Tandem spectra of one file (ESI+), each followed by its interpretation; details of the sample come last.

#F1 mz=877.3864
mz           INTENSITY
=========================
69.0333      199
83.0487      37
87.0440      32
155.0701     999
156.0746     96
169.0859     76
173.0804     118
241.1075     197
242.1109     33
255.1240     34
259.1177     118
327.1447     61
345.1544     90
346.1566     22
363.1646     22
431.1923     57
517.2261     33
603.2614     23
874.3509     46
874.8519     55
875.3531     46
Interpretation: Fragments with one fitting formula: 173.0804 C8H13O4+, 169.0859 C9H13O3+, 155.0701 C8H11O3+, 69.0333 C4H5O+. No confident formula. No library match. Observed at 889 s.

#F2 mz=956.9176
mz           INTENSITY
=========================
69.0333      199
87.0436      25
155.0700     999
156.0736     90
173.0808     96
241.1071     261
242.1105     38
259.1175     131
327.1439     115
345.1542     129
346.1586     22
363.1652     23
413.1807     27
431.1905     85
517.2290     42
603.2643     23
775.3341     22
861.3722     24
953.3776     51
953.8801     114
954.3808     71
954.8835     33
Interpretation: Fragments with one fitting formula: 173.0808 C8H13O4+, 155.0700 C8H11O3+, 69.0333 C4H5O+. No confident formula. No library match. Observed at 901 s.

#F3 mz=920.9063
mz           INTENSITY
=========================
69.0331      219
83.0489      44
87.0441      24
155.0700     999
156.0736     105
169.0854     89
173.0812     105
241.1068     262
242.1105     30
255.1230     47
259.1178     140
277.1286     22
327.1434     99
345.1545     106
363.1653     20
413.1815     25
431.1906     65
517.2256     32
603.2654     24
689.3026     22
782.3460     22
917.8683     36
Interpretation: Fragments with one fitting formula: 155.0700 C8H11O3+, 69.0331 C4H5O+. No confident formula. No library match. Observed at 902 s.

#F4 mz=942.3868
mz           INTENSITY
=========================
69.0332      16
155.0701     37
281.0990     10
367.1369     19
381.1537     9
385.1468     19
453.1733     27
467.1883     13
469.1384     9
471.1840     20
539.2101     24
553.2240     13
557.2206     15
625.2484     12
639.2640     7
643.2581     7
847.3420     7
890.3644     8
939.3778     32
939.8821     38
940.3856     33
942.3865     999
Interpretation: Fragments with one fitting formula: 155.0701 C8H11O3+, 69.0332 C4H5O+. No confident formula. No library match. Observed at 902 s.

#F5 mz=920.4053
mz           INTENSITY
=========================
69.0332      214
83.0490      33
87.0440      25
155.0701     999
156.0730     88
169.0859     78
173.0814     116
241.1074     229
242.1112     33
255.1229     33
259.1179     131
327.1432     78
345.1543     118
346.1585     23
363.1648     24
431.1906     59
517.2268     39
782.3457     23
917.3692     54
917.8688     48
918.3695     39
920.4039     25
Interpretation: Fragments with one fitting formula: 169.0859 C9H13O3+, 155.0701 C8H11O3+, 69.0332 C4H5O+. No confident formula. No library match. Observed at 903 s.

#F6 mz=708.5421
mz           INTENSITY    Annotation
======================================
126.0550     69           C6H8NO2+
137.1324     58           C10H17+
144.0659     57           C6H10NO3+
162.0757     271          C6H12NO4+
180.0872     450          C6H14NO5+
192.0857     47           C7H14NO5+
222.0971     226          C8H16NO6+
690.5283     138          C41H72NO7+ (H2O lost)
708.5384     999          precursor
Interpretation: Tentatively Bacteriohopanetetrol carbapseudopentose ether, CC(CCC(O)C(O)C(O)COC1C(N)C(O)C(O)C1(O)CO)C1CCC2(C)C1CCC1(C)C2CCC2C3(C)CCCC(C)(C)C3CCC21C (C41H73NO8, [M+H]+). Observed at 906 s.
Candidates for C41H73NO8 [M+H]+, with the chance of each: 65% Bacteriohopanetetrol carbapseudopentose ether, CC(CCC(O)C(O)C(O)COC1C(N)C(O)C(O)C1(O)CO)C1CCC2(C)C1CCC1(C)C2CCC2C3(C)CCCC(C)(C)C3CCC21C; 4% Bacteriohopanetetrol glucosamine, CC(CCC(O)C(O)C(O)COC1OC(CO)C(O)C(O)C1N)C1CCC2(C)C1CCC1(C)C2CCC2C3(C)CCCC(C)(C)C3CCC21C; 31% other

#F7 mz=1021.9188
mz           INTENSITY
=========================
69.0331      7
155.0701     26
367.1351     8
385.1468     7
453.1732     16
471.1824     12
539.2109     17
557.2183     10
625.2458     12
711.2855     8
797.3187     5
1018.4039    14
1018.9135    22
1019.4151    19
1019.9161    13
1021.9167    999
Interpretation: Fragments with one fitting formula: 155.0701 C8H11O3+, 69.0331 C4H5O+. No confident formula. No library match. Observed at 913 s.

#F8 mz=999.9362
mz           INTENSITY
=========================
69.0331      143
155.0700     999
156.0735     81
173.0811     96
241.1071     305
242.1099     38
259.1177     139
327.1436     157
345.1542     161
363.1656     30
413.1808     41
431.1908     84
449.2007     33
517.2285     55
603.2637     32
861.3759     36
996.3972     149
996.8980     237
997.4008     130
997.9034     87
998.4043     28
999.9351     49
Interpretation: Fragments with one fitting formula: 173.0811 C8H13O4+, 155.0700 C8H11O3+, 69.0331 C4H5O+. No confident formula. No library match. Observed at 913 s.

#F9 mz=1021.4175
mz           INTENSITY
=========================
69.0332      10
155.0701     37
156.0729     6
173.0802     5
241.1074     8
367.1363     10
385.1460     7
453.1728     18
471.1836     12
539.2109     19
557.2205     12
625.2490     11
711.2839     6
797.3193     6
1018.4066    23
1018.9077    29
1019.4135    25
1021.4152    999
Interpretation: Fragments with one fitting formula: 155.0701 C8H11O3+, 69.0332 C4H5O+. No confident formula. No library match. Observed at 914 s.

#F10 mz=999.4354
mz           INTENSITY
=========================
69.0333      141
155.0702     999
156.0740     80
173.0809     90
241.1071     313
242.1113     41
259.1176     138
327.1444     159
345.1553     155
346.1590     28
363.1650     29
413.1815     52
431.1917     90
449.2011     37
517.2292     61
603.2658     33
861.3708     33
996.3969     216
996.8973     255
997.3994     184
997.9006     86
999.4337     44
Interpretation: Fragments with one fitting formula: 173.0809 C8H13O4+, 155.0702 C8H11O3+, 69.0333 C4H5O+. No confident formula. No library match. Observed at 914 s.

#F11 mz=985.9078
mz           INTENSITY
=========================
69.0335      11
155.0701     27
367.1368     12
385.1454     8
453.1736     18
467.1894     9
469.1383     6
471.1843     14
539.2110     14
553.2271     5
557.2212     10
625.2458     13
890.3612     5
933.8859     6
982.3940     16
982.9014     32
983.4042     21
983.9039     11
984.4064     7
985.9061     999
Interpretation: Fragments with one fitting formula: 155.0701 C8H11O3+, 69.0335 C4H5O+. No confident formula. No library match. Observed at 915 s.

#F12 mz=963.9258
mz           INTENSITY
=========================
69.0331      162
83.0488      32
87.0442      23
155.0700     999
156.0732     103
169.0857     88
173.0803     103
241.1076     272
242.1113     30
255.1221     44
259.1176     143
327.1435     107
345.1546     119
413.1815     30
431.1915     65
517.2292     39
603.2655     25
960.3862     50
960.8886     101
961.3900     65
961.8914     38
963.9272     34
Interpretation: Fragments with one fitting formula: 169.0857 C9H13O3+, 155.0700 C8H11O3+, 69.0331 C4H5O+. No confident formula. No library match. Observed at 916 s.

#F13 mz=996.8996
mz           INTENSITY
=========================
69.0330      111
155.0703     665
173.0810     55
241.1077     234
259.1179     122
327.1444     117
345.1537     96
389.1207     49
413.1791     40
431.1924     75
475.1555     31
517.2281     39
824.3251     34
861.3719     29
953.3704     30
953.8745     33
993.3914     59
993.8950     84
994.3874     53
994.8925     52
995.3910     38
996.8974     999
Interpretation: Fragments with one fitting formula: 173.0810 C8H13O4+, 155.0703 C8H11O3+, 69.0330 C4H5O+. No confident formula. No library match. Observed at 916 s.

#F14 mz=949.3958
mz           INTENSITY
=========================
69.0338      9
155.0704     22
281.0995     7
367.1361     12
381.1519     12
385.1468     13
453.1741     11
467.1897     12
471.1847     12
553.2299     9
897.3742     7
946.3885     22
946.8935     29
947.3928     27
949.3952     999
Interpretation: Fragments with one fitting formula: 155.0704 C8H11O3+, 69.0338 C4H5O+. No confident formula. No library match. Observed at 917 s.

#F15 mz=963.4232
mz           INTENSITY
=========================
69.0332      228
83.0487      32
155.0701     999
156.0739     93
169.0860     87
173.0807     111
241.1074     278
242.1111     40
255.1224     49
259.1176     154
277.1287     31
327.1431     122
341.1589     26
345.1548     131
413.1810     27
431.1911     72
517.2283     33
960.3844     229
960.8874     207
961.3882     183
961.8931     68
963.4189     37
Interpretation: Fragments with one fitting formula: 173.0807 C8H13O4+, 169.0860 C9H13O3+, 155.0701 C8H11O3+, 69.0332 C4H5O+. No confident formula. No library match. Observed at 917 s.

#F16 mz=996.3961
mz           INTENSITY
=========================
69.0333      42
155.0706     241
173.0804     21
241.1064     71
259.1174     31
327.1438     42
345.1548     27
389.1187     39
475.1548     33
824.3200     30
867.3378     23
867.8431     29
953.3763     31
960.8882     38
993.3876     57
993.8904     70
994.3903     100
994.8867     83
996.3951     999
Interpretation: Fragments with one fitting formula: 173.0804 C8H13O4+, 155.0706 C8H11O3+, 69.0333 C4H5O+. No confident formula. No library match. Observed at 917 s.

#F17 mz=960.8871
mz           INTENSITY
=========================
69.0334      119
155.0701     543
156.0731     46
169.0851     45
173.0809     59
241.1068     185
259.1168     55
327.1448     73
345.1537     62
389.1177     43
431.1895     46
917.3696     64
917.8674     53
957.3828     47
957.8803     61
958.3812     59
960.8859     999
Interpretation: Fragments with one fitting formula: 173.0809 C8H13O4+, 155.0701 C8H11O3+, 69.0334 C4H5O+. No confident formula. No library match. Observed at 919 s.

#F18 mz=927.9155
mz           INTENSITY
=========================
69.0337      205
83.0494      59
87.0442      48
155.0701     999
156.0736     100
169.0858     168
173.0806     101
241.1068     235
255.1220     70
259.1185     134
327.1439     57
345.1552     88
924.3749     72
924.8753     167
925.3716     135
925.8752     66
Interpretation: Fragments with one fitting formula: 173.0806 C8H13O4+, 169.0858 C9H13O3+, 155.0701 C8H11O3+, 83.0494 C5H7O+, 69.0337 C4H5O+. No confident formula. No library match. Observed at 919 s.

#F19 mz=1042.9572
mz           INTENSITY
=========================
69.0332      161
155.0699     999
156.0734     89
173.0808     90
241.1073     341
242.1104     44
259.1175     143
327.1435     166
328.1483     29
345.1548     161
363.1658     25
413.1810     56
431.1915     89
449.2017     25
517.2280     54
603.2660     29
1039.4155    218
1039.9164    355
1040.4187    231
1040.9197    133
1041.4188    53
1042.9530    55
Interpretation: Fragments with one fitting formula: 173.0808 C8H13O4+, 155.0699 C8H11O3+, 69.0332 C4H5O+. No confident formula. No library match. Observed at 926 s.

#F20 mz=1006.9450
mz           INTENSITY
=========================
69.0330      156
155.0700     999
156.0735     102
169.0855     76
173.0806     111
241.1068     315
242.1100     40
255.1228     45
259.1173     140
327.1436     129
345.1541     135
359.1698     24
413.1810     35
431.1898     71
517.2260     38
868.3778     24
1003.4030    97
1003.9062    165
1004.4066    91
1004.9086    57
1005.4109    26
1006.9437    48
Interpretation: Fragments with one fitting formula: 173.0806 C8H13O4+, 155.0700 C8H11O3+, 69.0330 C4H5O+. No confident formula. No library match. Observed at 928 s.

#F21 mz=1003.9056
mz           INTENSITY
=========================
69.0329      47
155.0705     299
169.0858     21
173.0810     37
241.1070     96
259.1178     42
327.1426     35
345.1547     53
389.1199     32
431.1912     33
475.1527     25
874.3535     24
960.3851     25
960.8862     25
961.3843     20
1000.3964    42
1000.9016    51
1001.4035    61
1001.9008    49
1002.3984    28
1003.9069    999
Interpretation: Fragments with one fitting formula: 173.0810 C8H13O4+, 169.0858 C9H13O3+, 155.0705 C8H11O3+. No confident formula. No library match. Observed at 931 s.

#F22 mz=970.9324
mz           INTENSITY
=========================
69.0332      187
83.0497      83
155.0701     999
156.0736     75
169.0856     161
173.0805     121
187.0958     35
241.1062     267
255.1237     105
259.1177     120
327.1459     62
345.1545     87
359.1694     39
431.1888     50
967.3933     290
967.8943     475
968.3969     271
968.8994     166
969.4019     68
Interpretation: Fragments with one fitting formula: 173.0805 C8H13O4+, 155.0701 C8H11O3+, 69.0332 C4H5O+. No confident formula. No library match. Observed at 932 s.

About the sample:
Organism or sample type: Burkholderia cenocepacia
Acquired on: impact II
Genotype: hmgA mutant (pyomelanin-producing)
Method: positive mode, impact II
Medium: synthetic CF sputum medium (SCFM2)
Strain: K56-2
Study: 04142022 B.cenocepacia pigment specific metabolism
Tags: Burkholderia cenocepacia, pyomelanin, biotransformation, methylthiolation, SCFM2
Accession: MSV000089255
